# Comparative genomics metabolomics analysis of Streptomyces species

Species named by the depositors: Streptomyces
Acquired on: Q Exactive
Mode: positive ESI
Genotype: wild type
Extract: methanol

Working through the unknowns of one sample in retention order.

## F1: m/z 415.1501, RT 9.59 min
167.0703 / 100 C9H11O3+
311.1023 / 90
181.0496 / 46 C9H9O4+
130.0652 / 33 C9H8N+
399.1526 / 32
339.1328 / 29
184.0755 / 28 C12H10NO+
146.0599 / 28 C9H8NO+
160.0757 / 28 C10H10NO+
86.0970 / 28 C5H12N+
159.0917 / 25 C10H11N2+
188.0706 / 23 C11H10NO2+
357.1071 / 22
116.0709 / 20 C5H10NO2+
158.0600 / 20 C10H8NO+
149.0234 / 18 C8H5O3+
371.1209 / 18
226.1232 / 18 C15H16NO+ loss of C6H7NO6
Which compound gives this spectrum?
Likely formula C21H22N2O7 ([M+H]+, ion C21H23N2O7+). A better scan would help confirm this.
Ranked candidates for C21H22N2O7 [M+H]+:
  Speradine C, CN1C(=O)C23OC(=O)C45OC(C)(O)C(O)C(=O)N4C(C)(C)C(Cc4cccc1c42)C35, p=14%
  Penicamedine A, CC(=O)C1(O)C(=O)N2C(C)(C)C3Cc4cccc5c4C4(OC1(O)C2(O)C34)C(=O)N5C, p=12%
  not listed, p=74%

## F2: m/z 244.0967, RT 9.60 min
120.0810 / 100 C8H10N+ loss of C6H4O3
70.0658 / 62 C4H8N+ loss of C10H6O3
199.0945 / 34
98.0605 / 26 C5H8NO+ loss of C9H6O2
154.0736 / 17
217.1337 / 9
182.0681 / 7
172.1120 / 7 C12H14N+ loss of C2O3
121.0761 / 5
85.0653 / 5 C5H9O+ loss of C9H5NO2
215.0813 / 5
185.1324 / 5
86.0970 / 4
91.0546 / 4 C7H7+ loss of C7H7NO3
103.0545 / 4
131.0492 / 4
198.0910 / 3
105.0702 / 3
Which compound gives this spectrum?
Ion formula probably C14H14NO3+. A better scan would help confirm this.

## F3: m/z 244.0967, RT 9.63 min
120.0810 / 100 C8H10N+ loss of C6H4O3
70.0658 / 59 C4H8N+ loss of C10H6O3
98.0605 / 25 C5H8NO+ loss of C9H6O2
154.0736 / 17
217.1336 / 10
199.0946 / 10
172.1120 / 7 C12H14N+ loss of C2O3
121.0762 / 7
185.1325 / 5
215.0816 / 4
91.0547 / 4 C7H7+ loss of C7H7NO3
85.0653 / 3
143.0854 / 3
105.0703 / 3
129.0700 / 3
103.0545 / 3
86.0970 / 3
131.0493 / 2
Which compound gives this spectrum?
Ion formula probably C14H14NO3+. A better scan would help confirm this.

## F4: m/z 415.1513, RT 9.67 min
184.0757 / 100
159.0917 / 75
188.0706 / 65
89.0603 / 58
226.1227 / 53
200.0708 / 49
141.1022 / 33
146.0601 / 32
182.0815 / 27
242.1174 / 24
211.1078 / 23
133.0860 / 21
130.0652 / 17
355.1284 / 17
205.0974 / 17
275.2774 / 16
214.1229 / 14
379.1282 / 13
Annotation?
Small ions: 159.0917 C10H11N2+, 146.0601 C9H8NO+, 141.1022 C7H13N2O+, 133.0860 C6H13O3+, 130.0652 C9H8N+, 89.0603 C4H9O2+. Possible markers: 159.0917 (tryptophan immonium), 133.0860 (polyethylene glycol unit), 130.0652 (indole methylene).

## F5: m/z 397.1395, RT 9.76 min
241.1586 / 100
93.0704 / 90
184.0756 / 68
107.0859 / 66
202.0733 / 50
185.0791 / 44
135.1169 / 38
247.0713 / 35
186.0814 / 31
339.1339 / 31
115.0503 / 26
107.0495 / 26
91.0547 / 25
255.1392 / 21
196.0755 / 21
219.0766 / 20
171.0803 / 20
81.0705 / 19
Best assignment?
Small ions: 171.0803 C12H11O+, 135.1169 C10H15+, 115.0503 C4H7N2O2+, 107.0859 C8H11+, 107.0495 C7H7O+, 93.0704 C7H9+, 91.0547 C7H7+, 81.0705 C6H9+. Possible markers: 91.0547 (benzyl or tropylium).

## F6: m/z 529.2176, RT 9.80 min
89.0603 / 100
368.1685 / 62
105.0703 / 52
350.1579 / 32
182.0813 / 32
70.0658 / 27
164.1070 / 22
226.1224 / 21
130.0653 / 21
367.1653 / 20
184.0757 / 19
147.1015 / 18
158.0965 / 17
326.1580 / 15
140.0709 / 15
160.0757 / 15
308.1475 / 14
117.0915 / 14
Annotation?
Neutral losses: C6H10O5 to 367.1653. Small ions: 164.1070 C10H14NO+, 160.0757 C10H10NO+, 158.0965 C11H12N+, 147.1015 C7H15O3+, 140.0709 C7H10NO2+, 130.0653 C9H8N+, 117.0915 C6H13O2+, 105.0703 C8H9+, 89.0603 C4H9O2+. Possible markers: 130.0653 (indole methylene), 89.0603 (polyethylene glycol unit).

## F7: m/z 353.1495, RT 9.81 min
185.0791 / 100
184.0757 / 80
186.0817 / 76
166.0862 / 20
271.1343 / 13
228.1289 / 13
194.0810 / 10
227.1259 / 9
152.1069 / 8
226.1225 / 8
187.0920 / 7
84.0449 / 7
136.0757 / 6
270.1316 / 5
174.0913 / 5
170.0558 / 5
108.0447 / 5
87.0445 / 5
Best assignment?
Small ions: 152.1069 C9H14NO+, 136.0757 C8H10NO+, 84.0449 C4H6NO+.

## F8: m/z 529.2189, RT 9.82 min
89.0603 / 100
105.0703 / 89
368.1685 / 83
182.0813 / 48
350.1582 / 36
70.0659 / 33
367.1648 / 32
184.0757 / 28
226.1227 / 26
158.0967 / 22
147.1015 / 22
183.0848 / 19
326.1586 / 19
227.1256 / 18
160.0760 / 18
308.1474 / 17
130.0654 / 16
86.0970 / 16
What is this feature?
Small ions: 158.0967 C11H12N+, 147.1015 C7H15O3+, 130.0654 C9H8N+, 105.0703 C8H9+, 89.0603 C4H9O2+, 86.0970 C5H12N+. Possible markers: 130.0654 (indole methylene), 89.0603 (polyethylene glycol unit). Candidate ion formulas, none certain: C28H37N2O4S2+, score 0.11.
